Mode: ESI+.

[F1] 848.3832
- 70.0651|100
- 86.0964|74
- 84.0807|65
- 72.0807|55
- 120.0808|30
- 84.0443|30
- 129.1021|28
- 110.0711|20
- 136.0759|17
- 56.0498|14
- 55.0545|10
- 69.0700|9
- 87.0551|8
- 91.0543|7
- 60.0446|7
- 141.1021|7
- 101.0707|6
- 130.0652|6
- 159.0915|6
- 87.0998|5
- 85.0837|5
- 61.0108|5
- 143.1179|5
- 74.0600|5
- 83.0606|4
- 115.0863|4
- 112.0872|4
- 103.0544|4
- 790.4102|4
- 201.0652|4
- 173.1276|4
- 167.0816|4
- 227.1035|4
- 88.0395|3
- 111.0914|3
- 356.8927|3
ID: Low-mass fragments fit 159.0915 C10H11N2+, 143.1179 C7H15N2O+, 141.1021 C7H13N2O+, 136.0759 C8H10NO+, 130.0652 C9H8N+, 110.0711 C5H8N3+, 101.0707 C4H9N2O+, 91.0543 C7H7+, 87.0551 C3H7N2O+, 86.0964 C5H12N+, 84.0807 C5H10N+, 84.0443 C4H6NO+, 74.0600 C3H8NO+, 72.0807 C4H10N+, 70.0651 C4H8N+, 69.0700 C5H9+, 60.0446 C2H6NO+, 56.0498 C3H6N+, 55.0545 C4H7+. Commonly read as 136.0759 (tyrosine immonium), 110.0711 (histidine immonium), 86.0964 (leucine or isoleucine immonium), though other structures fit. No formula scored well. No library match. It comes off at 4.9 min.

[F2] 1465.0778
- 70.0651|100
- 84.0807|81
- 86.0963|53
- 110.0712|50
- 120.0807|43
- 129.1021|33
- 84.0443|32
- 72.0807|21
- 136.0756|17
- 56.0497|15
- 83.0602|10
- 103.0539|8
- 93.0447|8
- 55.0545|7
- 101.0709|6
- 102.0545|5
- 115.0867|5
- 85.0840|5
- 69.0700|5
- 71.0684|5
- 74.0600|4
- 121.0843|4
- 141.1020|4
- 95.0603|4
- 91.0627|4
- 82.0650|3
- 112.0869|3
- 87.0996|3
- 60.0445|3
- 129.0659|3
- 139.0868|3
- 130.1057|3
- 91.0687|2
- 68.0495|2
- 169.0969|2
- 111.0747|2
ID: Low-mass fragments fit 136.0756 C8H10NO+, 110.0712 C5H8N3+, 103.0539 C8H7+, 102.0545 C4H8NO2+, 101.0709 C4H9N2O+, 93.0447 C5H5N2+, 86.0963 C5H12N+, 84.0807 C5H10N+, 84.0443 C4H6NO+, 83.0602 C4H7N2+, 72.0807 C4H10N+, 70.0651 C4H8N+, 56.0497 C3H6N+, 55.0545 C4H7+. Commonly read as 136.0756 (tyrosine immonium), 110.0712 (histidine immonium), 86.0963 (leucine or isoleucine immonium), though other structures fit. No formula scored well. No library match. It comes off at 4.9 min.

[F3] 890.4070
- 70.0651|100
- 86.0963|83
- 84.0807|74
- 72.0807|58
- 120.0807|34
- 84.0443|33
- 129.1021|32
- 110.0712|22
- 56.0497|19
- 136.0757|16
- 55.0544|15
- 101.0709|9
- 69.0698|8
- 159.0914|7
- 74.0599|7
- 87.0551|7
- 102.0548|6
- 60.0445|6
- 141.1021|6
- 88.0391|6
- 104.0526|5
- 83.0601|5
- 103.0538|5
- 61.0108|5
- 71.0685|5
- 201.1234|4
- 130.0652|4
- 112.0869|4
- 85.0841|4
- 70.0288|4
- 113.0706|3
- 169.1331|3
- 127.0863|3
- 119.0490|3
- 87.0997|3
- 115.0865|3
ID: Low-mass fragments fit 159.0914 C10H11N2+, 141.1021 C7H13N2O+, 136.0757 C8H10NO+, 110.0712 C5H8N3+, 102.0548 C4H8NO2+, 101.0709 C4H9N2O+, 88.0391 C3H6NO2+, 87.0551 C3H7N2O+, 86.0963 C5H12N+, 84.0807 C5H10N+, 84.0443 C4H6NO+, 83.0601 C4H7N2+, 74.0599 C3H8NO+, 72.0807 C4H10N+, 70.0651 C4H8N+, 69.0698 C5H9+, 60.0445 C2H6NO+, 56.0497 C3H6N+, 55.0544 C4H7+. Commonly read as 136.0757 (tyrosine immonium), 110.0712 (histidine immonium), 86.0963 (leucine or isoleucine immonium), though other structures fit. No formula scored well. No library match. It comes off at 4.9 min.

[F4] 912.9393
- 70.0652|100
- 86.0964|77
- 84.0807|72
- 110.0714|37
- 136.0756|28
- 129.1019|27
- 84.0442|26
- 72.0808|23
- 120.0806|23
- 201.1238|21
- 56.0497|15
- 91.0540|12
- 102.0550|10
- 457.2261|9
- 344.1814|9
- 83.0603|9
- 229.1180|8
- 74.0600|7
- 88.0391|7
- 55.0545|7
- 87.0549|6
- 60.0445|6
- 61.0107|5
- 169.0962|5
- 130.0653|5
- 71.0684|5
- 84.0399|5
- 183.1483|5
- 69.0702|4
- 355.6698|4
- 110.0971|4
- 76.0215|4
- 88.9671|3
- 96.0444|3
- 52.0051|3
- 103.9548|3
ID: Low-mass fragments fit 136.0756 C8H10NO+, 110.0714 C5H8N3+, 102.0550 C4H8NO2+, 91.0540 C7H7+, 88.0391 C3H6NO2+, 87.0549 C3H7N2O+, 86.0964 C5H12N+, 84.0807 C5H10N+, 84.0442 C4H6NO+, 83.0603 C4H7N2+, 74.0600 C3H8NO+, 72.0808 C4H10N+, 70.0652 C4H8N+, 60.0445 C2H6NO+, 56.0497 C3H6N+, 55.0545 C4H7+. Commonly read as 136.0756 (tyrosine immonium), 110.0714 (histidine immonium), 86.0964 (leucine or isoleucine immonium), though other structures fit. No formula scored well. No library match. It comes off at 4.9 min.

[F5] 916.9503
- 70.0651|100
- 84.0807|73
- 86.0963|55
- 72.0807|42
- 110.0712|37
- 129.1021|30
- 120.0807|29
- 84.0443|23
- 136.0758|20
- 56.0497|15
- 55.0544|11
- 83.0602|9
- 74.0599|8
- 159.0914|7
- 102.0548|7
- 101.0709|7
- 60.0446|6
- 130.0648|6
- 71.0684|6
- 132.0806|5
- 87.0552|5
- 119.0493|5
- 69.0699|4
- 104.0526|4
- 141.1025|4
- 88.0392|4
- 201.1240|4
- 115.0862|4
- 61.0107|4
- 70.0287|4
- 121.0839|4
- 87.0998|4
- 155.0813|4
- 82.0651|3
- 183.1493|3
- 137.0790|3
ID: Low-mass fragments fit 159.0914 C10H11N2+, 136.0758 C8H10NO+, 130.0648 C9H8N+, 110.0712 C5H8N3+, 102.0548 C4H8NO2+, 101.0709 C4H9N2O+, 86.0963 C5H12N+, 84.0807 C5H10N+, 84.0443 C4H6NO+, 83.0602 C4H7N2+, 74.0599 C3H8NO+, 72.0807 C4H10N+, 70.0651 C4H8N+, 60.0446 C2H6NO+, 56.0497 C3H6N+, 55.0544 C4H7+. Commonly read as 136.0758 (tyrosine immonium), 110.0712 (histidine immonium), 86.0963 (leucine or isoleucine immonium), though other structures fit. No formula scored well. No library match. It comes off at 5.0 min.

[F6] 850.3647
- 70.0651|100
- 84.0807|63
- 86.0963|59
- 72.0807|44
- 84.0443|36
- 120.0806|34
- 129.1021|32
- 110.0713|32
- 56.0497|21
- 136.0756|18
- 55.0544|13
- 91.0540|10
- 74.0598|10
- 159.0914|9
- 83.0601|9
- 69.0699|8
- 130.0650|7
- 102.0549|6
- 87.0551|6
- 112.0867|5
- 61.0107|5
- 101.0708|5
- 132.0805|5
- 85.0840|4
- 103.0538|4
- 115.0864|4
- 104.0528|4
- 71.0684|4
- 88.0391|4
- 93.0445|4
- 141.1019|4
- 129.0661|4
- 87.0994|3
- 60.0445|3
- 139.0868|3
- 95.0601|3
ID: Low-mass fragments fit 159.0914 C10H11N2+, 136.0756 C8H10NO+, 130.0650 C9H8N+, 112.0867 C5H10N3+, 110.0713 C5H8N3+, 102.0549 C4H8NO2+, 91.0540 C7H7+, 87.0551 C3H7N2O+, 86.0963 C5H12N+, 84.0807 C5H10N+, 84.0443 C4H6NO+, 83.0601 C4H7N2+, 74.0598 C3H8NO+, 72.0807 C4H10N+, 70.0651 C4H8N+, 69.0699 C5H9+, 56.0497 C3H6N+, 55.0544 C4H7+. Commonly read as 136.0756 (tyrosine immonium), 110.0713 (histidine immonium), 86.0963 (leucine or isoleucine immonium), though other structures fit. No formula scored well. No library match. It comes off at 5.0 min.

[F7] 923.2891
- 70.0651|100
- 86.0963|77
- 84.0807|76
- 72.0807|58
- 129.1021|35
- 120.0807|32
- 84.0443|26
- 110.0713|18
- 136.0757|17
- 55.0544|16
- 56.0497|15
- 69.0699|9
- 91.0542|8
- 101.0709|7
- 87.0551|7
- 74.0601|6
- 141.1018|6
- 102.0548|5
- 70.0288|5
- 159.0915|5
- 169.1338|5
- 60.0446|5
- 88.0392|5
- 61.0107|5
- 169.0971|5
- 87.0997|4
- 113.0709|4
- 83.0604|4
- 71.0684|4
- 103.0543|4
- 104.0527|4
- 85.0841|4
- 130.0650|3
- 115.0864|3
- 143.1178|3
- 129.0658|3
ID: Low-mass fragments fit 169.1338 C9H17N2O+, 159.0915 C10H11N2+, 141.1018 C7H13N2O+, 136.0757 C8H10NO+, 110.0713 C5H8N3+, 102.0548 C4H8NO2+, 101.0709 C4H9N2O+, 91.0542 C7H7+, 88.0392 C3H6NO2+, 87.0551 C3H7N2O+, 86.0963 C5H12N+, 84.0807 C5H10N+, 84.0443 C4H6NO+, 74.0601 C3H8NO+, 72.0807 C4H10N+, 70.0651 C4H8N+, 70.0288 C3H4NO+, 69.0699 C5H9+, 60.0446 C2H6NO+, 56.0497 C3H6N+, 55.0544 C4H7+. Commonly read as 136.0757 (tyrosine immonium), 110.0713 (histidine immonium), 86.0963 (leucine or isoleucine immonium), though other structures fit. No formula scored well. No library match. It comes off at 4.9 min.

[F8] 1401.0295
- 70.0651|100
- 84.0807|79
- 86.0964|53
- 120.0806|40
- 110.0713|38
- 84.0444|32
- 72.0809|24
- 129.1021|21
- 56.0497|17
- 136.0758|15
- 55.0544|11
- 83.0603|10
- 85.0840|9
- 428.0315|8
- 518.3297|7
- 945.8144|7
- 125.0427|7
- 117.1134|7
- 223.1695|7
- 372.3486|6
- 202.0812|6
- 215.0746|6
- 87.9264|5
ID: Low-mass fragments fit 136.0758 C8H10NO+, 117.1134 C4H13N4+, 110.0713 C5H8N3+, 86.0964 C5H12N+, 84.0807 C5H10N+, 84.0444 C4H6NO+, 83.0603 C4H7N2+, 72.0809 C4H10N+, 70.0651 C4H8N+, 56.0497 C3H6N+, 55.0544 C4H7+. Commonly read as 110.0713 (histidine immonium), 86.0964 (leucine or isoleucine immonium), 84.0807 (lysine or pipecolate immonium), though other structures fit. No formula scored well. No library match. It comes off at 4.9 min.

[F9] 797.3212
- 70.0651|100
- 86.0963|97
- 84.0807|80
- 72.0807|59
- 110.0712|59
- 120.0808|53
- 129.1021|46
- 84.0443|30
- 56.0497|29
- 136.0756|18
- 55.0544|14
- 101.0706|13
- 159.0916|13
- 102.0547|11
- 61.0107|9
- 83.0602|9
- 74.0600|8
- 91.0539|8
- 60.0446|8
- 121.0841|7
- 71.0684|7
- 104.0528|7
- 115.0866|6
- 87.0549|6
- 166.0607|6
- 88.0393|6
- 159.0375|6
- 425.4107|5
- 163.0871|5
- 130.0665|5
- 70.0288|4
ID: Low-mass fragments fit 159.0916 C10H11N2+, 136.0756 C8H10NO+, 115.0866 C5H11N2O+, 110.0712 C5H8N3+, 102.0547 C4H8NO2+, 101.0706 C4H9N2O+, 91.0539 C7H7+, 88.0393 C3H6NO2+, 87.0549 C3H7N2O+, 86.0963 C5H12N+, 84.0807 C5H10N+, 84.0443 C4H6NO+, 83.0602 C4H7N2+, 74.0600 C3H8NO+, 72.0807 C4H10N+, 70.0651 C4H8N+, 60.0446 C2H6NO+, 56.0497 C3H6N+, 55.0544 C4H7+. Commonly read as 136.0756 (tyrosine immonium), 110.0712 (histidine immonium), 86.0963 (leucine or isoleucine immonium), though other structures fit. No formula scored well. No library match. It comes off at 5.0 min.

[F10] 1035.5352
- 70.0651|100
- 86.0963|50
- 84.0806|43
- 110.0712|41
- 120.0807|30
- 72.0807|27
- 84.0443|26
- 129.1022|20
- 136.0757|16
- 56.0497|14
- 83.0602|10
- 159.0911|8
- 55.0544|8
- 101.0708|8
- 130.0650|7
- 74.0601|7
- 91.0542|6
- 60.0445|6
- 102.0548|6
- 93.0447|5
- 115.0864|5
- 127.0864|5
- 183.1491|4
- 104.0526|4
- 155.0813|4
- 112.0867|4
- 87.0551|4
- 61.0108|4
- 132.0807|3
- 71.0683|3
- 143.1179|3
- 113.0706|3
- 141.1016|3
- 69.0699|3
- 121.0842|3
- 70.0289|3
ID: Low-mass fragments fit 159.0911 C10H11N2+, 136.0757 C8H10NO+, 130.0650 C9H8N+, 110.0712 C5H8N3+, 102.0548 C4H8NO2+, 101.0708 C4H9N2O+, 91.0542 C7H7+, 86.0963 C5H12N+, 84.0806 C5H10N+, 84.0443 C4H6NO+, 83.0602 C4H7N2+, 74.0601 C3H8NO+, 72.0807 C4H10N+, 70.0651 C4H8N+, 60.0445 C2H6NO+, 56.0497 C3H6N+, 55.0544 C4H7+. Commonly read as 136.0757 (tyrosine immonium), 110.0712 (histidine immonium), 86.0963 (leucine or isoleucine immonium), though other structures fit. No formula scored well. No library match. It comes off at 5.0 min.

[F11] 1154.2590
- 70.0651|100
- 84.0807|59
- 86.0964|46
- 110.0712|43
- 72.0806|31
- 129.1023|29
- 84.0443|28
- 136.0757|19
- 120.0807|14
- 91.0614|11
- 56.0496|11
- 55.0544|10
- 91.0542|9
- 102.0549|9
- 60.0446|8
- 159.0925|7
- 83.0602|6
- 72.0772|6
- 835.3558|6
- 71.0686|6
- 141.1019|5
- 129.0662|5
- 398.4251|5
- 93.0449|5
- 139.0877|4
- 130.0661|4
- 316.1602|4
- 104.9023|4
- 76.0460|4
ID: Low-mass fragments fit 136.0757 C8H10NO+, 110.0712 C5H8N3+, 102.0549 C4H8NO2+, 91.0542 C7H7+, 86.0964 C5H12N+, 84.0807 C5H10N+, 84.0443 C4H6NO+, 83.0602 C4H7N2+, 72.0806 C4H10N+, 70.0651 C4H8N+, 60.0446 C2H6NO+, 56.0496 C3H6N+, 55.0544 C4H7+. Commonly read as 136.0757 (tyrosine immonium), 110.0712 (histidine immonium), 86.0964 (leucine or isoleucine immonium), though other structures fit. No formula scored well. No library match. It comes off at 4.8 min.

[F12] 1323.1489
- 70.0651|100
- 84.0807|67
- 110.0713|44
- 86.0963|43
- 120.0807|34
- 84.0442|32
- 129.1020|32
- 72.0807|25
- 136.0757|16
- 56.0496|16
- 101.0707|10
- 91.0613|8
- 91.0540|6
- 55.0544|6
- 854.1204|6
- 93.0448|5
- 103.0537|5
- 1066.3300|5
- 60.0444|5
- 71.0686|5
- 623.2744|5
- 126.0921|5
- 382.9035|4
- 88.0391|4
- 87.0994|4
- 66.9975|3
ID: Low-mass fragments fit 136.0757 C8H10NO+, 110.0713 C5H8N3+, 101.0707 C4H9N2O+, 93.0448 C5H5N2+, 91.0540 C7H7+, 86.0963 C5H12N+, 84.0807 C5H10N+, 84.0442 C4H6NO+, 72.0807 C4H10N+, 70.0651 C4H8N+, 56.0496 C3H6N+, 55.0544 C4H7+. Commonly read as 136.0757 (tyrosine immonium), 110.0713 (histidine immonium), 86.0963 (leucine or isoleucine immonium), though other structures fit. No formula scored well. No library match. It comes off at 4.9 min.

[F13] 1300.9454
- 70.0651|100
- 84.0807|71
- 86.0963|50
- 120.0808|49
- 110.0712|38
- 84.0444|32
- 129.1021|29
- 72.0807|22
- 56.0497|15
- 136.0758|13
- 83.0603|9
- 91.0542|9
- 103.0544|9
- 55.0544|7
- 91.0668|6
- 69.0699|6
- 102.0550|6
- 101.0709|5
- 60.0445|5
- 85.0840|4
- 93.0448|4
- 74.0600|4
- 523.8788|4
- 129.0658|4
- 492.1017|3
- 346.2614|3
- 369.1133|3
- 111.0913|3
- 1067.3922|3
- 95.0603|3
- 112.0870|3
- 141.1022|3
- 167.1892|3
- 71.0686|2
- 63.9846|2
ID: Low-mass fragments fit 136.0758 C8H10NO+, 110.0712 C5H8N3+, 103.0544 C8H7+, 102.0550 C4H8NO2+, 101.0709 C4H9N2O+, 91.0542 C7H7+, 86.0963 C5H12N+, 84.0807 C5H10N+, 84.0444 C4H6NO+, 83.0603 C4H7N2+, 72.0807 C4H10N+, 70.0651 C4H8N+, 69.0699 C5H9+, 60.0445 C2H6NO+, 56.0497 C3H6N+, 55.0544 C4H7+. Commonly read as 110.0712 (histidine immonium), 86.0963 (leucine or isoleucine immonium), 84.0807 (lysine or pipecolate immonium), though other structures fit. No formula scored well. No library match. It comes off at 4.9 min.

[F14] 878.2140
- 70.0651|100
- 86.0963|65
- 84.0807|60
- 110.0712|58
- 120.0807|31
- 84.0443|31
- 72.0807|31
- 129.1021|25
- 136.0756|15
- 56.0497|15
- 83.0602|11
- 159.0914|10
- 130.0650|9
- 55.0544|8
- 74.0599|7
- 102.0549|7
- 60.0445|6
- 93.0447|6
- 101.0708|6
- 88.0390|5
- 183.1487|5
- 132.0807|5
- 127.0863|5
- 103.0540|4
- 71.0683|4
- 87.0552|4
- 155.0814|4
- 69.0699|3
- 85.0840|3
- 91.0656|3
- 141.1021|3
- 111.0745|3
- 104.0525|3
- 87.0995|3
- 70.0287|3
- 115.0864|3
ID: Low-mass fragments fit 159.0914 C10H11N2+, 136.0756 C8H10NO+, 130.0650 C9H8N+, 110.0712 C5H8N3+, 102.0549 C4H8NO2+, 101.0708 C4H9N2O+, 93.0447 C5H5N2+, 88.0390 C3H6NO2+, 86.0963 C5H12N+, 84.0807 C5H10N+, 84.0443 C4H6NO+, 83.0602 C4H7N2+, 74.0599 C3H8NO+, 72.0807 C4H10N+, 70.0651 C4H8N+, 60.0445 C2H6NO+, 56.0497 C3H6N+, 55.0544 C4H7+. Commonly read as 136.0756 (tyrosine immonium), 110.0712 (histidine immonium), 86.0963 (leucine or isoleucine immonium), though other structures fit. No formula scored well. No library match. It comes off at 5.0 min.

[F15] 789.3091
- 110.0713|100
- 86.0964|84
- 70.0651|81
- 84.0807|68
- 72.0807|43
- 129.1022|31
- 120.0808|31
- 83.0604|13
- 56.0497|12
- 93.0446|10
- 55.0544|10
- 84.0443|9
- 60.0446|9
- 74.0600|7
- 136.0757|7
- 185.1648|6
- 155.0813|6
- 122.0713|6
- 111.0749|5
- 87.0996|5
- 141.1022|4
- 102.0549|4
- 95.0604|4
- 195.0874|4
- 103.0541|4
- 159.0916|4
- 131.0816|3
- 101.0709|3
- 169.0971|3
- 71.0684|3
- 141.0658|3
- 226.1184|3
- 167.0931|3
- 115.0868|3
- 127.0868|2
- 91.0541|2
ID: Low-mass fragments fit 155.0813 C7H11N2O2+, 136.0757 C8H10NO+, 122.0713 C6H8N3+, 110.0713 C5H8N3+, 93.0446 C5H5N2+, 86.0964 C5H12N+, 84.0807 C5H10N+, 84.0443 C4H6NO+, 83.0604 C4H7N2+, 74.0600 C3H8NO+, 72.0807 C4H10N+, 70.0651 C4H8N+, 60.0446 C2H6NO+, 56.0497 C3H6N+, 55.0544 C4H7+. Commonly read as 110.0713 (histidine immonium), 86.0964 (leucine or isoleucine immonium), 84.0807 (lysine or pipecolate immonium), though other structures fit. No formula scored well. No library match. It comes off at 4.8 min.

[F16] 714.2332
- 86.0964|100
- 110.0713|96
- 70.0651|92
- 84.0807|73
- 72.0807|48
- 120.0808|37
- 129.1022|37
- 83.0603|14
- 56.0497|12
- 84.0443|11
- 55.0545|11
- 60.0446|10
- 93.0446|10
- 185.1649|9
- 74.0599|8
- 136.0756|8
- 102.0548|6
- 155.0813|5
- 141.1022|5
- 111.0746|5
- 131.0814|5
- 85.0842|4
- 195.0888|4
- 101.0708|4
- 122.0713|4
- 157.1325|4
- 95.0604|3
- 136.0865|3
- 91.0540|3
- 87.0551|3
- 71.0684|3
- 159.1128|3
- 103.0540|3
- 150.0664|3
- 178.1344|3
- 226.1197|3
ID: Low-mass fragments fit 155.0813 C7H11N2O2+, 141.1022 C7H13N2O+, 136.0756 C8H10NO+, 110.0713 C5H8N3+, 102.0548 C4H8NO2+, 93.0446 C5H5N2+, 86.0964 C5H12N+, 84.0807 C5H10N+, 84.0443 C4H6NO+, 83.0603 C4H7N2+, 74.0599 C3H8NO+, 72.0807 C4H10N+, 70.0651 C4H8N+, 60.0446 C2H6NO+, 56.0497 C3H6N+, 55.0545 C4H7+. Commonly read as 110.0713 (histidine immonium), 86.0964 (leucine or isoleucine immonium), 84.0807 (lysine or pipecolate immonium), though other structures fit. Tentative formulas, best first: C30H40N3O17+, score 0.17. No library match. It comes off at 4.8 min.

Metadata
Species: Mus musculus
Instrument: Q Exactive
Preparation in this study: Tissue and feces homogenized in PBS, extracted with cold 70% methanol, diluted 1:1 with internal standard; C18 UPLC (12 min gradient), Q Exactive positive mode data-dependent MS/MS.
This injection: extract: 70% methanol
Data set: BAAT knockout mouse metabolome
Keywords: Mouse, bile acid, BAAT
